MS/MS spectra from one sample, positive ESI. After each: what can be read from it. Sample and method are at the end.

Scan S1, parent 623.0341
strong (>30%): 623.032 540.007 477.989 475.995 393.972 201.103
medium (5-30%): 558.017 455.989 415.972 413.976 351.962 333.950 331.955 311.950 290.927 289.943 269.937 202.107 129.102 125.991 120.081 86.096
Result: By mass alone: 120.081 C8H10N+, 86.096 C5H12N+. No formula scored well. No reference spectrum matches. Retention 6.3 min.

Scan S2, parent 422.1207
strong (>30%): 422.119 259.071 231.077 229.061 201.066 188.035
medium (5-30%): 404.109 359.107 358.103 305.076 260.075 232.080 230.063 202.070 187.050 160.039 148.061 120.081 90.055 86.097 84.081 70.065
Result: C18H20N3O9+; most likely C18H19N3O9 as [M+H]+. No structure assigned. Retention 6.7 min.
Peak formulas, by exact mass: 422.119 C18H20N3O9+ precursor | 404.109 C18H18N3O8+ | 358.103 C17H16N3O6+ | 305.076 C14H13N2O6+ | 259.071 C13H11N2O4+ | 231.077 C12H11N2O3+ | 229.061 C12H9N2O3+ | 201.066 C11H9N2O2+ | 188.035 C10H6NO3+ | 187.050 C10H7N2O2+ | 160.039 C9H6NO2+ | 148.061 C5H10NO4+ | 120.081 C8H10N+ | 90.055 C3H8NO2+ | 86.097 C5H12N+ | 84.081 C5H10N+ | 70.065 C4H8N+

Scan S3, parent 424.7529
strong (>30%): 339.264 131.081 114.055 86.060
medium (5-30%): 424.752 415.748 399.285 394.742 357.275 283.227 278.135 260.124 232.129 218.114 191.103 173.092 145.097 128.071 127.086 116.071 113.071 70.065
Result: By mass alone: 145.097 C6H13N2O2+, 131.081 C5H11N2O2+, 128.071 C6H10NO2+, 116.071 C5H10NO2+, 114.055 C5H8NO2+, 113.071 C5H9N2O+, 86.060 C4H8NO+, 70.065 C4H8N+. No formula scored well. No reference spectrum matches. Retention 10.4 min.

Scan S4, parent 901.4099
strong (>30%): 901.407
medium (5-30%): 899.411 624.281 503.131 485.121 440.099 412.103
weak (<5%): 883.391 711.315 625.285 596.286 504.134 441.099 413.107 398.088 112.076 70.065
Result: By mass alone: 112.076 C6H10NO+, 70.065 C4H8N+. No formula scored well. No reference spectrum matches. Retention 10.5 min.

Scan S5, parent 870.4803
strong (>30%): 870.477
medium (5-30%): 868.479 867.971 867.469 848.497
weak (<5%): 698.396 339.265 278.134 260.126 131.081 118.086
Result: Tentative composition C38H69N7NaO14+. This ion alone may not settle the call. Retention 10.6 min.

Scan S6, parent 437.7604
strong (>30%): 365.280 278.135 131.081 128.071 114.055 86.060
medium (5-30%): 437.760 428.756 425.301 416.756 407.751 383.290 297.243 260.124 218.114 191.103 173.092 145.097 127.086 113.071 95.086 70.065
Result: By mass alone: 173.092 C7H13N2O3+, 145.097 C6H13N2O2+, 131.081 C5H11N2O2+, 128.071 C6H10NO2+, 114.055 C5H8NO2+, 113.071 C5H9N2O+, 95.086 C7H11+, 86.060 C4H8NO+, 70.065 C4H8N+. No formula scored well. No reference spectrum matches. Retention 11.0 min.

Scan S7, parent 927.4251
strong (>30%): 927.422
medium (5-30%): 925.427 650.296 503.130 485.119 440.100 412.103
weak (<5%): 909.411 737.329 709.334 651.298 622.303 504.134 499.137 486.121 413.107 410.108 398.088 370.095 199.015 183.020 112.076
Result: By mass alone: 112.076 C6H10NO+. No formula scored well. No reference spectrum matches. Retention 11.0 min.

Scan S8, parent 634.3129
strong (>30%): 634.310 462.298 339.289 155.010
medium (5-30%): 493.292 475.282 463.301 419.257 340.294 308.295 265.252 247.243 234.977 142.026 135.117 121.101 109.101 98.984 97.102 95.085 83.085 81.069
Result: Mass differences fit C2H8NO4P to 493.292. By mass alone: 135.117 C10H15+, 121.101 C9H13+, 109.101 C8H13+, 97.102 C7H13+, 95.085 C7H11+, 83.085 C6H11+, 81.069 C6H9+. No formula scored well. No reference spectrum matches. Retention 11.1 min.

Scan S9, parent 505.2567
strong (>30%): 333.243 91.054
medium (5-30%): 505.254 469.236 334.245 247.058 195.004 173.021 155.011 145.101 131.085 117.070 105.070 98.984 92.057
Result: Likely the lipid LPG 18:4 (C24H41O9P, [M+H]+). Retention 11.2 min.
Peak formulas, by exact mass: 505.254 C24H42O9P+ precursor | 469.236 C24H38O7P+ | 333.243 C21H33O3+ | 247.058 C6H16O8P+ | 173.021 C3H10O6P+ | 155.011 C3H8O5P+ | 145.101 C11H13+ | 131.085 C10H11+ | 117.070 C9H9+ | 105.070 C8H9+ | 98.984 H4O4P+ | 91.054 C7H7+

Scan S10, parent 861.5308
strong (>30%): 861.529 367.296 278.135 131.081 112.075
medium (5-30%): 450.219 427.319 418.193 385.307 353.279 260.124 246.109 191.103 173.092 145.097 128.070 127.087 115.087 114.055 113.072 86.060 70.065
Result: Tentative composition C39H73N8O13+. This ion alone may not settle the call. Retention 11.4 min.
Peak formulas, by exact mass: 861.529 C39H73N8O13+ precursor | 367.296 C21H39N2O3+ | 353.279 C20H37N2O3+ | 191.103 C7H15N2O4+ | 173.092 C7H13N2O3+ | 145.097 C6H13N2O2+ | 131.081 C5H11N2O2+ | 128.070 C6H10NO2+ | 127.087 C6H11N2O+ | 115.087 C5H11N2O+ | 114.055 C5H8NO2+ | 113.072 C5H9N2O+ | 112.075 C6H10NO+ | 86.060 C4H8NO+ | 70.065 C4H8N+

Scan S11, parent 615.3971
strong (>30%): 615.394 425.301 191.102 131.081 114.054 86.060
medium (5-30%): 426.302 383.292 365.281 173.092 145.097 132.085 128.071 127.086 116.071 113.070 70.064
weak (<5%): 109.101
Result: By mass alone: 173.092 C7H13N2O3+, 145.097 C6H13N2O2+, 131.081 C5H11N2O2+, 128.071 C6H10NO2+, 116.071 C5H10NO2+, 114.054 C5H8NO2+, 113.070 C5H9N2O+, 86.060 C4H8NO+. No formula scored well. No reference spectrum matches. Retention 11.5 min.

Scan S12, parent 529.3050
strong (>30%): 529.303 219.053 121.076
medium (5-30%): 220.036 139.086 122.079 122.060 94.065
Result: By mass alone: 122.060 C7H8NO+, 121.076 C7H9N2+, 94.065 C6H8N+. No formula scored well. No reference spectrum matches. Retention 12.0 min.

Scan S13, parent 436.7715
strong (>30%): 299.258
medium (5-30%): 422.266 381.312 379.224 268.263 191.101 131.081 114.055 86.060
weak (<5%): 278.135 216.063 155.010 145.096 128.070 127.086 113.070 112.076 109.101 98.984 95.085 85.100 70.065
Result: By mass alone: 131.081 C5H11N2O2+, 114.055 C5H8NO2+, 86.060 C4H8NO+. No formula scored well. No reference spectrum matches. Retention 12.1 min.

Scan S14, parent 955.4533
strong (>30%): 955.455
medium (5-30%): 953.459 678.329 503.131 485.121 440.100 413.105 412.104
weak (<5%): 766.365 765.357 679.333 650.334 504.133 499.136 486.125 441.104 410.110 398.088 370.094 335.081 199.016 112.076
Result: By mass alone: 112.076 C6H10NO+. No formula scored well. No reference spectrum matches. Retention 12.2 min.

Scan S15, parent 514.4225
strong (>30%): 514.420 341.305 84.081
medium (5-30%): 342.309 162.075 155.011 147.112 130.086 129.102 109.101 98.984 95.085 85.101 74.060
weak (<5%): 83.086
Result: Tentative composition C28H56N3O5+. Retention 13.6 min.
Peak formulas, by exact mass: 514.420 C28H56N3O5+ precursor | 341.305 C21H41O3+ | 162.075 C6H12NO4+ | 147.112 C6H15N2O2+ | 130.086 C6H12NO2+ | 129.102 C6H13N2O+ | 109.101 C8H13+ | 95.085 C7H11+ | 85.101 C6H13+ | 84.081 C5H10N+ | 83.086 C6H11+ | 74.060 C3H8NO+

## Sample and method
Sample origin: Vibrio coralliilyticus
Acquired on: impact II
Preparation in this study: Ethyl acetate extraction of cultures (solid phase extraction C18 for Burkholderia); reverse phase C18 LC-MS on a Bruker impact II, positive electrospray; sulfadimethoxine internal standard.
Extract: dried (lyophilized) material
Material: bacterial culture from coral isolate
Keywords: microbeMAAST, Burkholderia, Virbrio
